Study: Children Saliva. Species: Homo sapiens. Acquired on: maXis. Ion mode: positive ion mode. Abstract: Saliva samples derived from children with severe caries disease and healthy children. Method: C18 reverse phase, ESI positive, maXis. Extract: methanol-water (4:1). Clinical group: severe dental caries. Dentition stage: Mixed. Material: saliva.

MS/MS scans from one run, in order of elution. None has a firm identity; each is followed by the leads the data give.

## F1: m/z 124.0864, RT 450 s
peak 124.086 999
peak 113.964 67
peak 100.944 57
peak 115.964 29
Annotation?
Best ion formula, uncertain: C6H10N3+. This scan alone may not settle the call.

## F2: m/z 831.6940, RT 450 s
peak 184.073 999 (C5H15NO4P+)
peak 831.689 257 (precursor)
peak 829.691 97
peak 185.078 96
peak 828.646 57
peak 184.012 45
peak 269.248 43 (C17H33O2+)
peak 627.373 41
peak 678.516 36
peak 453.302 36
peak 186.080 35
peak 270.073 35
peak 371.045 35
peak 325.266 31
peak 465.359 31
What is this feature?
Best ion formula, uncertain: C47H96N2O7P+. Estimated probability 0.74.

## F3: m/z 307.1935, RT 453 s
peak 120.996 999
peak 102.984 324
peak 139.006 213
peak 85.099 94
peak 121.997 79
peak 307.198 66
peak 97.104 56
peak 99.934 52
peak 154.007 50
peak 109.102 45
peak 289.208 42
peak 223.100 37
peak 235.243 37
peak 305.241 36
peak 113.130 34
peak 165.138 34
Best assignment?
Tentative formulas, best first: C15H31O4S+ (47% of fragment height). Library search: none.

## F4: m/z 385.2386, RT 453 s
peak 329.174 999 (C20H25O4+ loss of C4H8)
peak 385.234 403 (precursor)
peak 330.181 196 (C20H26O4+•)
peak 329.136 82
peak 370.194 55
peak 345.276 36
peak 361.250 35
peak 383.256 35
peak 313.220 31
peak 239.089 30
Annotation?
Best ion formula, uncertain: C24H33O4+. This scan alone may not settle the call. Estimated probability 0.79.

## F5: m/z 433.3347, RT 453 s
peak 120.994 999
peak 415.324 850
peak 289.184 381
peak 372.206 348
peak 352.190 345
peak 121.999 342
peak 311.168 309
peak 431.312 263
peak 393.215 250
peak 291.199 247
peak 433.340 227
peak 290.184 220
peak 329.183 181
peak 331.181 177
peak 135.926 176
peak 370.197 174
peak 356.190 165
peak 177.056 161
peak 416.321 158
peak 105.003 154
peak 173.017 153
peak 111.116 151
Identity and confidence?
Best ion formula, uncertain: C27H45O4+. The call may need more than this one scan. Much of the strong signal is not assigned to this ion.

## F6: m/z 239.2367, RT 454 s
peak 95.085 999 (C7H11+ loss of C9H20O)
peak 239.236 666 (precursor)
peak 109.102 479 (C8H13+ loss of C8H18O)
peak 85.102 454 (C6H13+ loss of C10H18O)
peak 123.115 418
peak 99.116 301 (C7H15+ loss of C9H16O)
peak 97.100 250
peak 83.085 247 (C6H11+ loss of C10H20O)
peak 137.134 223
peak 110.103 194
peak 84.087 106
peak 113.965 106
peak 115.964 106
peak 155.179 96 (C11H23+ loss of C5H8O)
peak 81.069 83 (C6H9+ loss of C10H22O)
peak 217.015 82
peak 113.130 81
peak 96.087 80
peak 151.143 76
peak 85.064 75
peak 154.992 74
peak 156.988 70
Best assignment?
C16H31O+; most likely C16H32O2 as [M+H-H2O]+. No structure assigned. This scan alone may not settle the call. Estimated probability 0.85.
Structure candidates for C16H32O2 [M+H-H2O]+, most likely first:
- 0.42 Palmitic acid, CCCCCCCCCCCCCCCC(=O)O
- 0.03 2,3-dimethyltetradecanoic acid, CCCCCCCCCCCC(C)C(C)C(=O)O
- 0.55 none of these

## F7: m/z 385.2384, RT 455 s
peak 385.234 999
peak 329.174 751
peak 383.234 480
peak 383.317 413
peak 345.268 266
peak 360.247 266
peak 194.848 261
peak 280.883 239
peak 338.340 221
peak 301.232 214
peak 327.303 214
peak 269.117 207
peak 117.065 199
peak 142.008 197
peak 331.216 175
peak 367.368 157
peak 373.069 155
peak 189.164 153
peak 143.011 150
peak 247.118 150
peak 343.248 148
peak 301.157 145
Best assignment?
Neutral losses: C4H8 to 329.174. No formula scored well. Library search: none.

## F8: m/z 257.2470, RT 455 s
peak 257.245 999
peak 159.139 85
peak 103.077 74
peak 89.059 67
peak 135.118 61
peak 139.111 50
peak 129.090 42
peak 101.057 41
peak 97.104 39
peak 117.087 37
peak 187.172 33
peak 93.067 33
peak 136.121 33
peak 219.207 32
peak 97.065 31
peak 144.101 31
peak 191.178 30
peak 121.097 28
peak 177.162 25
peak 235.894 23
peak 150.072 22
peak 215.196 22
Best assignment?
C16H33O2+; most likely C16H32O2 as [M+H]+. No structure assigned.

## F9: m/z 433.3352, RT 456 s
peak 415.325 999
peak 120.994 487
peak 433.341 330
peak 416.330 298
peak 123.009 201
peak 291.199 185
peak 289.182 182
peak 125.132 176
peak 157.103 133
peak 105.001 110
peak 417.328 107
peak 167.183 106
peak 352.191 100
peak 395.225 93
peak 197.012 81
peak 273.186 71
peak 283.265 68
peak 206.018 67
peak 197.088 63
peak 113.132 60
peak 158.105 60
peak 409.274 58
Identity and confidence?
Neutral losses: H2O to 415.325. No formula scored well. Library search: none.

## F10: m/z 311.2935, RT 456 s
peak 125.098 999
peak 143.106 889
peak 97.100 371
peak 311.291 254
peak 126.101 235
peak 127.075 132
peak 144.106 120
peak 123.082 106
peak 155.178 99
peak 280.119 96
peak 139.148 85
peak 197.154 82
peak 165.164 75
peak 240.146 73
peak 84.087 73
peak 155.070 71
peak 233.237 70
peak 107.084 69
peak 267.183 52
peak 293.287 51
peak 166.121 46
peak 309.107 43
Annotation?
Best ion formula, uncertain: C20H39O2+. This scan alone may not settle the call.

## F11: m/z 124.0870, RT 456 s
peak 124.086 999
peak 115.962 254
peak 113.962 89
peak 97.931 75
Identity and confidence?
C6H10N3+; most likely C6H9N3 as [M+H]+. No structure assigned.

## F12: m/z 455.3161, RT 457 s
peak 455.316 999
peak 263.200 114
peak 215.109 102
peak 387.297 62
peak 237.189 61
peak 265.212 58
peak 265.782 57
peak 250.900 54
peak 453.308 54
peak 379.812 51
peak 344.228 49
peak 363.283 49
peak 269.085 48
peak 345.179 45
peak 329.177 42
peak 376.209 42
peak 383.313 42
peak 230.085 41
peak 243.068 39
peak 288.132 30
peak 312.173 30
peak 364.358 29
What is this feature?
Best ion formula, uncertain: C29H43O4+. This scan alone may not settle the call.

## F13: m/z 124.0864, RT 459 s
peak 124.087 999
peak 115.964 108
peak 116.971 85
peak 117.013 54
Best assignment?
Best ion formula, uncertain: C6H10N3+. This scan alone may not settle the call.

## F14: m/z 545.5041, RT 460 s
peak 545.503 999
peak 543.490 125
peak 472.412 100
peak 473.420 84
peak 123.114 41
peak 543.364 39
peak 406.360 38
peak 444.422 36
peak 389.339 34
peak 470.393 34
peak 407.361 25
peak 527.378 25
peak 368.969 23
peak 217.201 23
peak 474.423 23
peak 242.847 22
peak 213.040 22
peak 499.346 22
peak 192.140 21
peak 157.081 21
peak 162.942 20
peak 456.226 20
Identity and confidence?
Tentative formulas, best first: C35H65N2O2+ (40% of fragment height). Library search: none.

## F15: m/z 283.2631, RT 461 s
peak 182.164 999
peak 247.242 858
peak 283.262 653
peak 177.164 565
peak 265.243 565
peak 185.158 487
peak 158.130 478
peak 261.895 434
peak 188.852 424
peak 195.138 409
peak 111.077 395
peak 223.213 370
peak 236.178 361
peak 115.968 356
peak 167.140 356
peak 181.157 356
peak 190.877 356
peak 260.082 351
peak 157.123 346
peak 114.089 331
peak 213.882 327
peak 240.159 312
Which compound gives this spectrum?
Best ion formula, uncertain: C18H35O2+. Much of the strong signal is not assigned to this ion.

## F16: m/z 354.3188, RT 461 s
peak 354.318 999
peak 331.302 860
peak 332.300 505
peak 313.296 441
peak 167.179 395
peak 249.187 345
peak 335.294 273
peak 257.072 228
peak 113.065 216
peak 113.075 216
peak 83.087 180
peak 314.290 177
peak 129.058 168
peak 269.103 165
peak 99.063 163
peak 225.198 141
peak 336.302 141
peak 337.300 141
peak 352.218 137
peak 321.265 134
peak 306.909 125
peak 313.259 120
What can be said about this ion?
No formula scored well. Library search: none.

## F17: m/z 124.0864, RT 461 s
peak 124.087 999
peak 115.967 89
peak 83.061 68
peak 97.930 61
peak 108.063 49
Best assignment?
Best ion formula, uncertain: C6H10N3+. This scan alone may not settle the call.

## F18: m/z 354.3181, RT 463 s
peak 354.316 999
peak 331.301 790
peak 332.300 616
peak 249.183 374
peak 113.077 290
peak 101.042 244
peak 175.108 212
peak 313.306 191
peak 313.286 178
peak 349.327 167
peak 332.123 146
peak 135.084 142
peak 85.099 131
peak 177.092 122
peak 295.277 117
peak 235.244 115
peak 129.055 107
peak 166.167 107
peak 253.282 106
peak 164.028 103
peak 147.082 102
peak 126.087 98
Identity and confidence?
No formula scored well. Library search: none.

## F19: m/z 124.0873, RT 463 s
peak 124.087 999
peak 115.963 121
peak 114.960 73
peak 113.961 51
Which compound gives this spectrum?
Best ion formula, uncertain: C6H10N3+.

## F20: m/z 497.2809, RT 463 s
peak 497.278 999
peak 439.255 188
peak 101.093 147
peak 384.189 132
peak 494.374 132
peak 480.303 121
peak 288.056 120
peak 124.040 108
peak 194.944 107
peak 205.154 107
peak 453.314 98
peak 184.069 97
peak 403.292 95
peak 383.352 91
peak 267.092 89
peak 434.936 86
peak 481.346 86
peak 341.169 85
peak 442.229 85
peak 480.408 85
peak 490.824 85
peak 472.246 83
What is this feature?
Ion formula C28H43NaO4P+; adduct and structure open. This ion alone may not settle the call. Much of the strong signal is not assigned to this ion.

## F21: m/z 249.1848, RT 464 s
peak 161.096 999 (C11H13O+ loss of C5H12O)
peak 249.185 638 (precursor)
peak 176.122 185
peak 162.098 80
peak 118.076 67
peak 193.127 47
peak 177.126 32
Which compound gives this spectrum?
Ion formula C16H25O2+; adduct and structure open. This scan alone may not settle the call. Estimated probability 0.93.

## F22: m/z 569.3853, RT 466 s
peak 569.382 999 (precursor)
peak 329.176 485 (C20H25O4+)
peak 279.192 328
peak 331.180 59
peak 313.186 49
peak 280.201 43
peak 109.025 36
peak 244.022 36
peak 277.175 35
peak 373.329 34 (C22H45O4+ loss of C13H8O2)
peak 555.137 34
peak 275.183 32 (C14H27O5+)
peak 314.183 32
peak 330.177 32
peak 567.362 31
peak 355.188 31
peak 551.060 30
peak 123.115 29
peak 566.576 29
peak 417.246 28
peak 529.253 28
peak 433.249 27
Which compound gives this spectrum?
Best ion formula, uncertain: C35H53O6+. This scan alone may not settle the call. Estimated probability 0.79.
Structure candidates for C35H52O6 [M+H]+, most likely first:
- 0.21 CC(C)=CCCC1(C)C(CC=C(C)C)CC2(CC=C(C)C)C(=O)C3=C(OC(C(C)(C)O)C3O)C1(C(=O)C(C)C)C2=O
- 0.04 CC(C)=CCCC1(C)C(CC=C(C)C)CC2(CC=C(C)C)C(=O)C1(C(=O)C(C)C)C(=O)C1=C2OC(C(C)(C)O)C1O
- 0.75 none of these
